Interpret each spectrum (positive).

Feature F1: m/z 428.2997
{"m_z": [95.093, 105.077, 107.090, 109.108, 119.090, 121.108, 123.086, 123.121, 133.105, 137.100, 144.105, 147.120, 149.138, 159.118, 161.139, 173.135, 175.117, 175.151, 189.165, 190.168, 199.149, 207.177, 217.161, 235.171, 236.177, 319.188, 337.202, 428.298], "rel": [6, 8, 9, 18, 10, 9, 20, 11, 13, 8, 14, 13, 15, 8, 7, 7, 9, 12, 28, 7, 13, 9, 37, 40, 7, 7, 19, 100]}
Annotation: Composition C23H42NO6+; not identified further. A better scan would help confirm this. RT = 266 s

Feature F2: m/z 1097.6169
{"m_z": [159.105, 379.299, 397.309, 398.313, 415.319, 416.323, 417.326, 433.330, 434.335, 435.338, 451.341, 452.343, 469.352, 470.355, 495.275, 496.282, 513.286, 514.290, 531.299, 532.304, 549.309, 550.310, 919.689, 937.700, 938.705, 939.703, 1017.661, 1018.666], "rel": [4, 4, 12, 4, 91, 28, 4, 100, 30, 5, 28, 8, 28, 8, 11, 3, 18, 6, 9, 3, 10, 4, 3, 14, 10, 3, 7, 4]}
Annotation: Best ion formula, uncertain: C54H97O18S2+. RT = 264 s.
Peaks: 433.330 = C27H45O4+; 1017.661 = C54H97O15S+ (loss of SO3)

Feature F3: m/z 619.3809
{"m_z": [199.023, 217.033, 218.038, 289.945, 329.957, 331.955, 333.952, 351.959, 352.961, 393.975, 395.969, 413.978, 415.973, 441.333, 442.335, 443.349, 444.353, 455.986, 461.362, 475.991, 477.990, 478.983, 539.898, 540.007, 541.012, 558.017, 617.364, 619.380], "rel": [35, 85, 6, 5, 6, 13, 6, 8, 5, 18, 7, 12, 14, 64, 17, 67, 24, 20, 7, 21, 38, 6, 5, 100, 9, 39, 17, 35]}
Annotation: Best ion formula, uncertain: C33H56NaO9+. RT = 330 s

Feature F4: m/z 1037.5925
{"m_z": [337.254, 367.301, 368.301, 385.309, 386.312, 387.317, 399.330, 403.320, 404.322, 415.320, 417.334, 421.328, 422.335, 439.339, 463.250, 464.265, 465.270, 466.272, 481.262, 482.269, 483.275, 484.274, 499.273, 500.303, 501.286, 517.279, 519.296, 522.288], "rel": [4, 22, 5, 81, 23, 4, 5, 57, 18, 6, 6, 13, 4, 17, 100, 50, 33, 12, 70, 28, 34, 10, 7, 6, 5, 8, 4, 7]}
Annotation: Composition C52H93O16S2+; not identified further. A better scan would help confirm this. RT = 273 s.
Chance of each structure for C26H46O8S [2M+H]+: CC(CCC(CCO)OS(=O)(=O)O)C1CCC2C3C(O)CC4CC(O)CCC4(C)C3CC(O)C12C, p=0.30; CC(CCC(O)CCOS(=O)(=O)O)C1CCC2C3C(O)CC4CC(O)CCC4(C)C3CC(O)C12C (in silico), p=0.03; something else, p=0.67
Peaks: 385.309 = C26H41O2+; 399.330 = C24H47O2S+; 417.334 = C27H45O3+; 421.328 = C26H45O4+

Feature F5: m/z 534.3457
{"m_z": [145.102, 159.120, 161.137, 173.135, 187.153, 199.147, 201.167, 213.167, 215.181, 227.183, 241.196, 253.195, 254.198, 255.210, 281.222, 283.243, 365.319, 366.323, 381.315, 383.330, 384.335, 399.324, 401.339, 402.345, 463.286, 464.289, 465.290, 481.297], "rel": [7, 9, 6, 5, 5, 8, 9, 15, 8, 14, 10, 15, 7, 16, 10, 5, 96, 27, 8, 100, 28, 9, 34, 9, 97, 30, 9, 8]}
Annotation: Best ion formula, uncertain: C27H52NO7S+. RT = 321 s

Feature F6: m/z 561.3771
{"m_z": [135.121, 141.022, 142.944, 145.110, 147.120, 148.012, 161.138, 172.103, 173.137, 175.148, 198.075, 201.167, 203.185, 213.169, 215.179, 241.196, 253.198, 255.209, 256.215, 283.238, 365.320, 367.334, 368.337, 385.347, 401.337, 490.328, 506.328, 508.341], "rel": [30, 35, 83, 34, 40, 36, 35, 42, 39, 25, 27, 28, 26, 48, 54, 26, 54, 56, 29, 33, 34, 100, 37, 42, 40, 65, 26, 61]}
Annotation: Best ion formula, uncertain: C33H53O7+. A better scan would help confirm this. Some main peaks are unassigned, so the spectrum may be mixed. RT = 330 s

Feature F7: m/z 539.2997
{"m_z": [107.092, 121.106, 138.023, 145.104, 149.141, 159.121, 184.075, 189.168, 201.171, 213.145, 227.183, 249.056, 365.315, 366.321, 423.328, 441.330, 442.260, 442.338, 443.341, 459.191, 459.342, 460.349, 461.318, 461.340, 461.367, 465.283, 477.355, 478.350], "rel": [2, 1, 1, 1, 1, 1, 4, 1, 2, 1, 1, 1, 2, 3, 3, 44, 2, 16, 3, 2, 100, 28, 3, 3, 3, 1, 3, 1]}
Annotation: Ion C27H48NaO7S+, likely [M+Na]+ of C27H48O7S; structure open. RT = 328 s.
Peaks: 441.330 = C27H46NaO3+ (loss of H2O4S); 459.342 = C27H48NaO4+ (loss of SO3)

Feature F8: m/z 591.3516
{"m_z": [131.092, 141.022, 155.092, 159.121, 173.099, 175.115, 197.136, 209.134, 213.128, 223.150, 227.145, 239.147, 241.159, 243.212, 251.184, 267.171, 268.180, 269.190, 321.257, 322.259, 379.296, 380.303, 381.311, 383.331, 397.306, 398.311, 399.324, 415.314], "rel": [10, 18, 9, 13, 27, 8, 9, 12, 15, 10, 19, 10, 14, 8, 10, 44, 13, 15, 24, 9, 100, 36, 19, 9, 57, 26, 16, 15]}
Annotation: Best ion formula, uncertain: C33H51O9+. RT = 312 s.
Peaks: 213.128 = C15H17O+; 223.150 = C17H19+; 239.147 = C10H23O6+; 241.159 = C17H21O+; 243.212 = C18H27+; 251.184 = C12H27O5+; 269.190 = C19H25O+; 321.257 = C24H33+; 379.296 = C27H39O+; 383.331 = C27H43O+; 397.306 = C27H41O2+ (loss of C6H10O7); 399.324 = C27H43O2+ (loss of C6H8O7)

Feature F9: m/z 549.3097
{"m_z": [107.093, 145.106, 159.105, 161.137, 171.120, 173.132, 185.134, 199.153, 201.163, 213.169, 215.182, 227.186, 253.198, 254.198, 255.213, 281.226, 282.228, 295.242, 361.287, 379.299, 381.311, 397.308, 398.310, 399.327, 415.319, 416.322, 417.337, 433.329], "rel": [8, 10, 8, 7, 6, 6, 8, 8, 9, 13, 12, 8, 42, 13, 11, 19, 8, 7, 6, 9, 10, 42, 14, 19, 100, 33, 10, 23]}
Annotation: Ion C27H49O9S+, likely [M+H]+ of C27H48O9S; structure open. Some main peaks are unassigned, so the spectrum may be mixed. RT = 302 s

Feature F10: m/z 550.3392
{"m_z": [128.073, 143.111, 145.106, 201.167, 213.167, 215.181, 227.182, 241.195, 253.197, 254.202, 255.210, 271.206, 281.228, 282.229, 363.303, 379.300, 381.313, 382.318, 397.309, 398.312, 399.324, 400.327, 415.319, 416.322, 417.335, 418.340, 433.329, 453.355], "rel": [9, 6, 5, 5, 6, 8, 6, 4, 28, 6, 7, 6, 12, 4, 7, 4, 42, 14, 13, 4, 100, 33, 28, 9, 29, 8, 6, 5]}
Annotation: Composition C27H52NO8S+; not identified further. RT = 279 s

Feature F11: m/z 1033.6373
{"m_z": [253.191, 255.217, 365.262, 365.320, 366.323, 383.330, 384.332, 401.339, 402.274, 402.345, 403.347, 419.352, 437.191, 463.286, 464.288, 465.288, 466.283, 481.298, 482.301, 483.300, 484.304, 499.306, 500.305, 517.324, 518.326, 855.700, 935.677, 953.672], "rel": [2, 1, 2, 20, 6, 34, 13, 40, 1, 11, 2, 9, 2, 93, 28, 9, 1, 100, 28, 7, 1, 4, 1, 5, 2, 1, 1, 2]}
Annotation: Best ion formula, uncertain: C54H97O14S2+. RT = 323 s.
Peaks: 383.330 = C27H43O+; 401.339 = C27H45O2+; 517.324 = C23H49O12+

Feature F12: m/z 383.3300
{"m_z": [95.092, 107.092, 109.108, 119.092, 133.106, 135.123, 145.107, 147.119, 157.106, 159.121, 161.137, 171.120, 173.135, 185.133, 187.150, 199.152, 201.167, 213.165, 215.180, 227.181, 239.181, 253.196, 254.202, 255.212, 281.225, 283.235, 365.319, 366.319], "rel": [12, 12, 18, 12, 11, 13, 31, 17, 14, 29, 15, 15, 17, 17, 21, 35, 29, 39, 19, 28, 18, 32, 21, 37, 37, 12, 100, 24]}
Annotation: Ion C27H43O+, likely [M+H-2H2O]+ of C27H46O3; structure open. RT = 317 s.
Chance of each structure for C27H46O3 [M+H-2H2O]+: CC(C)=CCCC(C)C1CCC2C3C(O)CC4CC(O)CCC4(C)C3CC(O)C12C, p=0.11; something else, p=0.89
Peaks: 185.133 = C14H17+ (loss of C13H26O); 213.165 = C16H21+ (loss of C11H22O); 215.180 = C16H23+ (loss of C11H20O); 227.181 = C17H23+ (loss of C10H20O); 239.181 = C18H23+ (loss of C9H20O); 253.196 = C19H25+ (loss of C8H18O); 255.212 = C19H27+ (loss of C8H16O); 281.225 = C21H29+ (loss of C6H14O); 365.319 = C27H41+ (loss of H2O)

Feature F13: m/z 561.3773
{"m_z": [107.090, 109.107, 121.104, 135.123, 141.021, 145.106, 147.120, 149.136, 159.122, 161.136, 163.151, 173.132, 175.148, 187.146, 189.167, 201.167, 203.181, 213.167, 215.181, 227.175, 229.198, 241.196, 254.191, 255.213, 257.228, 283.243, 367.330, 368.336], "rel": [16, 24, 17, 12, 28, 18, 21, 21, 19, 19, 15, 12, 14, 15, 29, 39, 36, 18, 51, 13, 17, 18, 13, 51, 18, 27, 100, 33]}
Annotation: Best ion formula, uncertain: C33H53O7+. Some main peaks are unassigned, so the spectrum may be mixed. RT = 340 s

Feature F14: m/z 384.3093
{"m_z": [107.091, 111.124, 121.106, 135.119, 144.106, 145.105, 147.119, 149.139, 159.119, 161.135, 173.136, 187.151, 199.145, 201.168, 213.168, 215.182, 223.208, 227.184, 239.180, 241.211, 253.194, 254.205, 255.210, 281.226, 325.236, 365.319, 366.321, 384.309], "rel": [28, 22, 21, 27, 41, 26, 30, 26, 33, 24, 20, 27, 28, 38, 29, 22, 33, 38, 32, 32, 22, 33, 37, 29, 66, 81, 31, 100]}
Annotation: Best ion formula, uncertain: C22H42NO4+. A better scan would help confirm this. Some main peaks are unassigned, so the spectrum may be mixed. RT = 327 s

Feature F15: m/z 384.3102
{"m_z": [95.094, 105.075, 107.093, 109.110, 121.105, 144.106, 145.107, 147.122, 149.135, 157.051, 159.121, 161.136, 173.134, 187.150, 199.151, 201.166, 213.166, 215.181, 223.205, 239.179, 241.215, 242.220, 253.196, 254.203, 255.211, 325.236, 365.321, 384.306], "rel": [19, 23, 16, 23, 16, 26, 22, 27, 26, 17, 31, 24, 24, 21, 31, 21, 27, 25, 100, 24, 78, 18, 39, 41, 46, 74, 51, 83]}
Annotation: Composition C22H42NO4+; not identified further. Some main peaks are unassigned, so the spectrum may be mixed. RT = 329 s

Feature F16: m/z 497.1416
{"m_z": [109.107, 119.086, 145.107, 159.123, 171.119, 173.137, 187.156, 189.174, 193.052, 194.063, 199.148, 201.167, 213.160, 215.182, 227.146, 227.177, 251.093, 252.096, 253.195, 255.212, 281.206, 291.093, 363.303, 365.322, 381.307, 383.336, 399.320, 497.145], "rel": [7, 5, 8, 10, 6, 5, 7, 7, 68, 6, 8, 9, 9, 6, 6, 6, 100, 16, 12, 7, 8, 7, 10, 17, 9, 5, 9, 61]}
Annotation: Composition C24H26NaO10+; not identified further. This ion alone may not settle the call. RT = 317 s

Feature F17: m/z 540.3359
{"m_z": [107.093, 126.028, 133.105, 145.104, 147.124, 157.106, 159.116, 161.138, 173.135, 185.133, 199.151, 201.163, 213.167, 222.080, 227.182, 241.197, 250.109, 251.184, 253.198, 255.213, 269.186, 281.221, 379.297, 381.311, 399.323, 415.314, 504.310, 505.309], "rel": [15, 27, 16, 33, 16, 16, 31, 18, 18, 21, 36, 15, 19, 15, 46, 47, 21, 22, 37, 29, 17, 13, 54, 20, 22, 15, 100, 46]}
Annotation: [M+H-H2O]+ of C29H51NO7S; a weak lead is CC(CCCC(C)C1CCC2C3C(O)CC4CC(O)CCC4(C)C3CC(O)C12C)C(=O)NCCS(=O)(=O)O or something close to it. Class: Steroids and steroid derivatives. RT = 292 s.
Chance of each structure for C29H51NO7S [M+H-H2O]+: CC(CCCC(C)C1CCC2C3C(O)CC4CC(O)CCC4(C)C3CC(O)C12C)C(=O)NCCS(=O)(=O)O, p=0.36; something else, p=0.64
Peaks: 133.105 = C7H17S+; 145.104 = C8H17S+; 157.106 = C9H17S+; 159.116 = C12H15+; 173.135 = C10H21S+; 185.133 = C14H17+; 199.151 = C12H23S+; 201.163 = C15H21+; 213.167 = C13H25S+; 222.080 = C8H16NO4S+; 227.182 = C14H27S+; 241.197 = C15H29S+; 250.109 = C10H20NO4S+; 253.198 = C16H29S+; 255.213 = C16H31S+; 379.297 = C27H39O+ (loss of C2H11NO5S); 381.311 = C27H41O+ (loss of C2H9NO5S); 399.323 = C27H43O2+ (loss of C2H7NO4S); 504.310 = C29H46NO4S+ (loss of 2 H2O)

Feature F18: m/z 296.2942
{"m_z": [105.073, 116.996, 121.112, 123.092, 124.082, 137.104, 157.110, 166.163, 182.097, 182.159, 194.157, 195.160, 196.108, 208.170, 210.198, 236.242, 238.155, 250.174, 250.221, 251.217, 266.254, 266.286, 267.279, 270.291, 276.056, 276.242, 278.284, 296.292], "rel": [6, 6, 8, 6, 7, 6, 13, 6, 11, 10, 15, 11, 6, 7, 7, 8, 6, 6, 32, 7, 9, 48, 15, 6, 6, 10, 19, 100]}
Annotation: Best ion formula, uncertain: C19H38NO+. RT = 336 s

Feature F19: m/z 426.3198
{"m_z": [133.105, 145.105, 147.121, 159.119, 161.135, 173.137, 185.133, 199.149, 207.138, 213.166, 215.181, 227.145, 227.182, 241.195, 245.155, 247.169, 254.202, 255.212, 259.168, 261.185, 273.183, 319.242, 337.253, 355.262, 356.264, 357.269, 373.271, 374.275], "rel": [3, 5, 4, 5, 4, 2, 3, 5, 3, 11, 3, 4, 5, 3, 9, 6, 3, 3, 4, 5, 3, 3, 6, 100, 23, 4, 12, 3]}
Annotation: [M+NH4]+ of C24H40O5; a weak lead is cholic acid, CC(CCC(=O)O)C1CCC2C3C(O)CC4CC(O)CCC4(C)C3CC(O)C12C or something close to it. A better scan would help confirm this. RT = 298 s.
Chance of each structure for C24H40O5 [M+NH4]+: Muricholic acid, CC(CCC(=O)O)C1CCC2C3C(O)C(O)C4CC(O)CCC4(C)C3CCC12C, p=0.25; cholic acid, CC(CCC(=O)O)C1CCC2C3C(O)CC4CC(O)CCC4(C)C3CC(O)C12C, p=0.12; CC(CCC(=O)O)C1CC(O)C2C3CCC4CC(O)CCC4(C)C3C(O)CC12C, p=0.04; something else, p=0.59
Peaks: 199.149 = C15H19+; 337.253 = C24H33O+ (loss of H11NO4); 355.262 = C24H35O2+ (loss of H9NO3); 373.271 = C24H37O3+ (loss of 2 H2O + NH3)

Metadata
Source given for the study: animalia
Mass spectrometer: maXis
Preparation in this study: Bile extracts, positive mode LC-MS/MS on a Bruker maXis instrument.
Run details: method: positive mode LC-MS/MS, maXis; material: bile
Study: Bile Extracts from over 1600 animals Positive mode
Keywords: Bile Acids, Animals, Bile Salts
